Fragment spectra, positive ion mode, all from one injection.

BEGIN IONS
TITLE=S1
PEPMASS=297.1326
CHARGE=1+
87.0441 97 C4H7O2+
99.0440 67 C5H7O2+
99.0804 85 C6H11O+
109.0648 119 C7H9O+
111.0443 63 C6H7O2+
121.0649 59 C8H9O+
123.0805 92 C8H11O+
135.0806 64 C9H11O+
141.0910 76 C8H13O2+
149.0962 75 C10H13O+
165.0909 72 C10H13O2+
167.0705 66 C9H11O3+
177.0908 86 C11H13O2+
179.1069 74 C11H15O2+
191.0700 69 C11H11O3+
195.1018 107 C11H15O3+
207.0652 88 C11H11O4+
209.0805 89 C11H13O4+
219.1021 75 C13H15O3+
237.1109 79
279.1217 104
297.1325 999 C15H21O6+ precursor
END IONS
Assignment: Ion formula probably C15H21O6+. Retention 2.5 min.

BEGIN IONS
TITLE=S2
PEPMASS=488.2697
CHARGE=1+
59.0496 74 C3H7O+
86.0965 42
87.0441 104 C4H7O2+
89.0596 79 C4H9O2+
103.0390 999 C4H7O3+
103.0753 97 C5H11O2+
104.0424 43
131.0706 79 C6H11O3+
133.0861 83 C6H13O3+
147.0653 159 C6H11O4+
147.1016 37
166.1349 31
191.0913 35
207.1225 34
235.1173 83 C10H19O6+
236.2514 28
244.0927 31
397.2074 48 C17H33O10+
418.1693 43
449.2425 31
459.7106 32
488.2694 57 C20H42NO12+ precursor
END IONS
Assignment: Likely formula C20H38O12 ([M+NH4]+, ion C20H42NO12+). Likely class: Carboxylic acids and derivatives. Retention 2.6 min.
Structure candidates for C20H38O12 [M+NH4]+, most likely first: 0.15 CCOC(=O)COCCOCCOCCOCCOCCOCCOCCOCC(=O)O (in silico) | 0.13 COC(=O)CCOCCOCCOCCOCCOCCOCCOCCOCC(=O)O | 0.04 COC(=O)COCCOCCOCCOCCOCCOCCOCCOCC(=O)OC | 0.03 CC(=O)OCCOCCOCCOCCOCCOCCOCCOCCOCC(=O)O | 0.65 something else

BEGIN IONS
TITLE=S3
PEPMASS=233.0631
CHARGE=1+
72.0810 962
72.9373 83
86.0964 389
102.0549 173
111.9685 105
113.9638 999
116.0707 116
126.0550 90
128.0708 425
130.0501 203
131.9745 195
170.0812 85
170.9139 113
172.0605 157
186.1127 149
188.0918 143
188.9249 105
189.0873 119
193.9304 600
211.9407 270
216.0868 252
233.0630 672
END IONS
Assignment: Small ions: 130.0501 C5H8NO3+, 128.0708 C6H10NO2+, 126.0550 C6H8NO2+, 102.0549 C4H8NO2+. Retention 0.3 min.

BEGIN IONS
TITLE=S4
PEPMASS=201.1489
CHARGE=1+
71.0494 396 C4H7O+
73.0651 345 C4H9O+
81.0700 176 C6H9+
93.0698 307 C7H9+
95.0855 452 C7H11+
97.0648 799 C6H9O+
99.0805 556 C6H11O+
107.0855 209 C8H11+
115.9795 193
123.0804 156 C8H11O+
128.1436 184
131.9745 999
132.9698 405
149.9848 240
155.9748 176
159.9689 356
160.9642 197
165.1277 163 C11H17O+
177.9569 171
177.9797 180
183.1383 384 C11H19O2+
184.1336 227
END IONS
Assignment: Ion formula probably C11H21O3+. This scan alone may not settle the call. Retention 2.2 min.

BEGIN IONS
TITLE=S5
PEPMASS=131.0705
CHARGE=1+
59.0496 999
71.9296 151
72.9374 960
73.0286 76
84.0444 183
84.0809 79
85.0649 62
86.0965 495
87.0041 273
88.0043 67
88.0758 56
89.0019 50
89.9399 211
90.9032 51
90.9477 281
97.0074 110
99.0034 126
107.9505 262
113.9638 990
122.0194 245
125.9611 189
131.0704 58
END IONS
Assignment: Small ions: 85.0649 C5H9O+, 84.0444 C4H6NO+, 73.0286 C3H5O2+, 59.0496 C3H7O+. Often a marker: 84.0444 (glutamate or glutamine fragment); isomers are possible. Retention 0.8 min.

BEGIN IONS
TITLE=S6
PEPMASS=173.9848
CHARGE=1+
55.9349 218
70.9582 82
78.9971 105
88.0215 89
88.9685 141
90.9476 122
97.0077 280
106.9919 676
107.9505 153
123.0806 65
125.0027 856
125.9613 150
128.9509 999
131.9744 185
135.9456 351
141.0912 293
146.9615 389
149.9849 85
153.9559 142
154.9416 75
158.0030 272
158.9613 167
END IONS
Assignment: Reads as inorganic or metal-containing ion. Retention 1.5 min.

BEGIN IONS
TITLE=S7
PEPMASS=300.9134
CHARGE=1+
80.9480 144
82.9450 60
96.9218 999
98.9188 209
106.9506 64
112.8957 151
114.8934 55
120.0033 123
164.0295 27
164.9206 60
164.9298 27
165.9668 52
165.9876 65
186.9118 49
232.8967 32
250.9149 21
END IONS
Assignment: Reads as inorganic or metal-containing ion. Retention 0.2 min.

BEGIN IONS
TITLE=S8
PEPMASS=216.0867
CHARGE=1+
70.0654 113 C4H8N+
72.0810 135 C4H10N+
74.0602 156 C3H8NO+
82.0652 148 C5H8N+
84.0444 47 C4H6NO+
84.0809 50 C5H10N+
114.0551 45 C5H8NO2+
116.0707 475 C5H10NO2+
124.0758 105 C7H10NO+
128.0707 999 C6H10NO2+
128.9510 36
129.0739 60
152.0706 42 C8H10NO2+
156.1021 41
158.0812 64 C7H12NO3+
159.0764 40
170.0811 65 C8H12NO3+
170.1176 36
198.0762 36
198.1130 49
199.1079 40
216.0866 252 C9H14NO5+ precursor
END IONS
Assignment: Ion formula C9H14NO5+; adduct and structure open. This scan alone may not settle the call. Retention 0.3 min.

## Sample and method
Organism: Homo sapiens
Instrument: Q Exactive
Run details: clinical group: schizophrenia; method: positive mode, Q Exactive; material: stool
Study: Schizophrenia and aging study
Tags: Metabolomics, Stool, LC/MS
Repository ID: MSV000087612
